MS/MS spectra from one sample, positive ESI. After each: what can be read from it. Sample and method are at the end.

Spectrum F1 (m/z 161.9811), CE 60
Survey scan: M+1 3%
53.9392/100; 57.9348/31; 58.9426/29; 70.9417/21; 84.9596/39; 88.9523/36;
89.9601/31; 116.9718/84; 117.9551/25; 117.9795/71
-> Likely inorganic or metal-containing ion. It comes off at 4.6 min.

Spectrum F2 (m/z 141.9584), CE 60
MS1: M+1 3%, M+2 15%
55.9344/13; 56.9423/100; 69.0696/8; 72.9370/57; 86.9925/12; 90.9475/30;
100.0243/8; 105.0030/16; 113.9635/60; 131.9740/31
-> Likely inorganic or metal-containing ion. It comes off at 4.6 min.

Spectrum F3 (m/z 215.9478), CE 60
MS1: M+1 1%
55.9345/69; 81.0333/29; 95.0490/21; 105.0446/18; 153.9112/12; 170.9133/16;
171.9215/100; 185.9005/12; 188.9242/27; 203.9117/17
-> Likely inorganic or metal-containing ion. It comes off at 4.6 min.

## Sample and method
MS platform: Thermo Q Exactive Orbitrap
Study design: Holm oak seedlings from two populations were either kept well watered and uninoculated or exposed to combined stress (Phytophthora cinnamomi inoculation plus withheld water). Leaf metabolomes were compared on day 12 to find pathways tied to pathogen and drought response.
Material: cytokinins mix
Method: positive mode
Run type: standard
This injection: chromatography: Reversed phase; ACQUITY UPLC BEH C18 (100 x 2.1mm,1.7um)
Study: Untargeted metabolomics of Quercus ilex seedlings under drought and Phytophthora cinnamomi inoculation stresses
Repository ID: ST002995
